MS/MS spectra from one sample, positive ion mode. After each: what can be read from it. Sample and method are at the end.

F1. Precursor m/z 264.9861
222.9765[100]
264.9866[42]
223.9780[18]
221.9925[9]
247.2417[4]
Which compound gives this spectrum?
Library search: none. Tentative formulas, best first: C4H11O9P2+ (score 0.09, explains 30%). Losses from the precursor: C2H2O to 222.9765. Retention time: 4666 s.

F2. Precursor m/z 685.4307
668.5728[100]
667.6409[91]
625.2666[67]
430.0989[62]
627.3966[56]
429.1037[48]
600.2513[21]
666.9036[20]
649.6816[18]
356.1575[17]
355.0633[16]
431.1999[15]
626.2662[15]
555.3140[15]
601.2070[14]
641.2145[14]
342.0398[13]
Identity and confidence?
Composition C42H63NaO4P+; not identified further. Another ion of the same compound would help confirm this. Retention time: 4707 s.

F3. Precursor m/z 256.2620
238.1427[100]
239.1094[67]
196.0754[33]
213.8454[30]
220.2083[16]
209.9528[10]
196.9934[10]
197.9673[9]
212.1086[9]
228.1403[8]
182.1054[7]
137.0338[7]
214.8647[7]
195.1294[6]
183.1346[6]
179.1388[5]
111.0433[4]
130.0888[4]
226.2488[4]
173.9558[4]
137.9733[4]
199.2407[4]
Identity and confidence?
Ion formula probably C16H34NO+. Much of the strong signal is not assigned to this ion. Retention time: 4652 s.

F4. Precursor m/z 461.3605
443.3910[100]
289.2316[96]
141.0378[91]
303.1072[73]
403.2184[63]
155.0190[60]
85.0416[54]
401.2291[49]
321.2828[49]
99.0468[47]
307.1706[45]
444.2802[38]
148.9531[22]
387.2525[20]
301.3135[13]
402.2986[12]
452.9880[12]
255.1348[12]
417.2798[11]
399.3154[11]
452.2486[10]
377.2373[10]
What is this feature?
Ion formula probably C29H49O4+. A better scan would help confirm this. Much of the strong signal is not assigned to this ion. Retention time: 4700 s.

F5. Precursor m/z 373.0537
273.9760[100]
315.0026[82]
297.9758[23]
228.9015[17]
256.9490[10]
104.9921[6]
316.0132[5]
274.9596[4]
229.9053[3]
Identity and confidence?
Likely inorganic or metal-containing ion. Retention time: 4649 s.

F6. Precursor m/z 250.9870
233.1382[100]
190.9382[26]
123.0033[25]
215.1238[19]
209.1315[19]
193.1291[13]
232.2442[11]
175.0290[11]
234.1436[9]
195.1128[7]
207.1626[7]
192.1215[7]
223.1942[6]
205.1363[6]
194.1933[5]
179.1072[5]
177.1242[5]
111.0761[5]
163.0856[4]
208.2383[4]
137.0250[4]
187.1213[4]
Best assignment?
Likely inorganic or metal-containing ion. A better scan would help confirm this. Retention time: 4702 s.

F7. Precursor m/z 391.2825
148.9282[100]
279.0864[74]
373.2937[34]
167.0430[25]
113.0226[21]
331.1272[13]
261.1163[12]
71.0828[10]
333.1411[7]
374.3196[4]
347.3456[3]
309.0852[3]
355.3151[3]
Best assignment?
Ion formula probably C24H39O4+. Much of the strong signal is not assigned to this ion. Retention time: 4686 s.

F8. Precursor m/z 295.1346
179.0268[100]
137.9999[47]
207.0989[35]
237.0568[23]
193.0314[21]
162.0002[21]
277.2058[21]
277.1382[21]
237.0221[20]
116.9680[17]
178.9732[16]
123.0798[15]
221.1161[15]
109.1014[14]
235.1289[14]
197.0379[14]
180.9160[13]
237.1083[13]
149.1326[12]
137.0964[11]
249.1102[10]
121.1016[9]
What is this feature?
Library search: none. No confident formula. Small ions: 149.1326 C11H17+, 137.0964 C9H13O+, 121.1016 C9H13+, 109.1014 C8H13+. Retention time: 4674 s.

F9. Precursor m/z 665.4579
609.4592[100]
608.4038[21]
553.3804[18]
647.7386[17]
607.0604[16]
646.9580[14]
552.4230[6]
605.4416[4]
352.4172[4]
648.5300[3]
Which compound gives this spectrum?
Ion formula probably C42H64O4P+. What was isolated is the M+2 isotope of that ion. Retention time: 4642 s.

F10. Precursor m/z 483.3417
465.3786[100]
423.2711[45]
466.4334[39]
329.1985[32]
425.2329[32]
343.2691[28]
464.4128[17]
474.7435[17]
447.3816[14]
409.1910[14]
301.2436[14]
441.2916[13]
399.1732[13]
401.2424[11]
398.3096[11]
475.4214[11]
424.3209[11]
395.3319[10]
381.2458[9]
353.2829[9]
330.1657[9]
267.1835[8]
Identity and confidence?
Ion formula probably C29H48NaO4+. Another ion of the same compound would help confirm this. Retention time: 4661 s.

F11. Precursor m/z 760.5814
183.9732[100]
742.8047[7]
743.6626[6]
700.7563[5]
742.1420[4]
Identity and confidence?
Ion formula probably C42H83NO8P+. A better scan would help confirm this. Much of the strong signal is not assigned to this ion. Retention time: 4655 s.

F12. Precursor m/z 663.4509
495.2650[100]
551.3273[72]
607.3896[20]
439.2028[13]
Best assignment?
Tentatively Tris(2,4-di-tert-butylphenyl)phosphate, CC(C)(C)c1ccc(OP(=O)(Oc2ccc(C(C)(C)C)cc2C(C)(C)C)Oc2ccc(C(C)(C)C)cc2C(C)(C)C)c(C(C)(C)C)c1 (C42H63O4P, [M+H]+). Retention time: 4682 s.
Possible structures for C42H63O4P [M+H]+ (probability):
  Tris(2,4-di-tert-butylphenyl)phosphate, CC(C)(C)c1ccc(OP(=O)(Oc2ccc(C(C)(C)C)cc2C(C)(C)C)Oc2ccc(C(C)(C)C)cc2C(C)(C)C)c(C(C)(C)C)c1 (0.54)
  tris(3,5-ditert-butylphenyl) phosphate, CC(C)(C)c1cc(OP(=O)(Oc2cc(C(C)(C)C)cc(C(C)(C)C)c2)Oc2cc(C(C)(C)C)cc(C(C)(C)C)c2)cc(C(C)(C)C)c1 (0.04)
  other (0.42)
Peak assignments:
  607.3896 C38H56O4P+ loss of C4H8
  551.3273 C34H48O4P+ loss of C8H16
  495.2650 C30H40O4P+ loss of C12H24
  439.2028 C26H32O4P+

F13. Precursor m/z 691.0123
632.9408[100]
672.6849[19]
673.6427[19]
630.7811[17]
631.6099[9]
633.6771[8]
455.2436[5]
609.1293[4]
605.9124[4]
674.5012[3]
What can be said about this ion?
Likely inorganic or metal-containing ion. Retention time: 4688 s.

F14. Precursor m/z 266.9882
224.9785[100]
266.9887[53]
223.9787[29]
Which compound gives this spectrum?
Likely inorganic or metal-containing ion. Retention time: 4664 s.

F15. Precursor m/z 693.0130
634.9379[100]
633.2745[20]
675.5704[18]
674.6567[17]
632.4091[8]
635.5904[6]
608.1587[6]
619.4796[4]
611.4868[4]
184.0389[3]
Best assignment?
Likely inorganic or metal-containing ion. A better scan would help confirm this. Retention time: 4672 s.

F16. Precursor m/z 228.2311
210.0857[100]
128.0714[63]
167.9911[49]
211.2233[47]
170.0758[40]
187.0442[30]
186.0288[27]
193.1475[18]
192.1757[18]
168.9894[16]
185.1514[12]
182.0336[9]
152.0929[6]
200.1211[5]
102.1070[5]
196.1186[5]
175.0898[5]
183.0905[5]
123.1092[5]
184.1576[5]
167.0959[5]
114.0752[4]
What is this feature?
Ion formula probably C14H30NO+. Much of the strong signal is not assigned to this ion. Retention time: 4643 s.

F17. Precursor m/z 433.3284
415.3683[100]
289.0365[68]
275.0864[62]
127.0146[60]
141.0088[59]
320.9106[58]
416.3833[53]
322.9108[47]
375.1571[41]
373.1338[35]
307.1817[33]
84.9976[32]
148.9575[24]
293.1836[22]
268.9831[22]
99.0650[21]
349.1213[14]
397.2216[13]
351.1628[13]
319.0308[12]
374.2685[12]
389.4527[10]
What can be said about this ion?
Ion formula probably C27H45O4+. A better scan would help confirm this. Much of the strong signal is not assigned to this ion. Retention time: 4674 s.

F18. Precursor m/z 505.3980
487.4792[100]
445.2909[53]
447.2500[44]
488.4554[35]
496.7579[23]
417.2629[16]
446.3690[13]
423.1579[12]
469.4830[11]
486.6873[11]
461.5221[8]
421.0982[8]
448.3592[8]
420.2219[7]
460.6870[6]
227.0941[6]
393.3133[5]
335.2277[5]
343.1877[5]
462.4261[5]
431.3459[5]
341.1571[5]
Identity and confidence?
Ion formula probably C30H53N2O4+. A better scan would help confirm this. Much of the strong signal is not assigned to this ion. Retention time: 4684 s.

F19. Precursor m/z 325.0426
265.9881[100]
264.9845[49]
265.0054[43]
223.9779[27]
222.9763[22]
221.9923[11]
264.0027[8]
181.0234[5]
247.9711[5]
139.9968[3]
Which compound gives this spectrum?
Probably not a sample metabolite as such: calcium adduct ion, CaC16H15NO2S+. Retention time: 4688 s.

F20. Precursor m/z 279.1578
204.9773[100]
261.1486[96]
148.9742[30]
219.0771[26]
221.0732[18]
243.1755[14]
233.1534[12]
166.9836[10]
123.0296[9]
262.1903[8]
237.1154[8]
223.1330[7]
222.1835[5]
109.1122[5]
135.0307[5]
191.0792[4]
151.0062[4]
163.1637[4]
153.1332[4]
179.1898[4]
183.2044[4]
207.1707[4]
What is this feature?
Ion formula probably C16H23O4+. Much of the strong signal is not assigned to this ion. Retention time: 4695 s.

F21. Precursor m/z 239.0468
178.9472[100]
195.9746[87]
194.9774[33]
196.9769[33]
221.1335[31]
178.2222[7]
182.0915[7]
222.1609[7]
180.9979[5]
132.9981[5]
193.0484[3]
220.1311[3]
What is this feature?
Likely inorganic or metal-containing ion. A better scan would help confirm this. Retention time: 4699 s.

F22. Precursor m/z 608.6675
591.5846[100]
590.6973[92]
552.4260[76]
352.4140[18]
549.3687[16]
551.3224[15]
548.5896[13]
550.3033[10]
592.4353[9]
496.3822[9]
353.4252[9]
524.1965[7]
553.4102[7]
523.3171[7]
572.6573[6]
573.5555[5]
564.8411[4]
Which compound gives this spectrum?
Ion formula probably C41H86NO+. A better scan would help confirm this. Retention time: 4692 s.

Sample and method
Sample origin: Homo sapiens
Acquired on: LTQ Orbitrap Velos
Treatment: icMERS-CoV infection
Material: Calu-3 2B4 cells
Time: 7 hours
Method: lipidomics, positive mode
Title: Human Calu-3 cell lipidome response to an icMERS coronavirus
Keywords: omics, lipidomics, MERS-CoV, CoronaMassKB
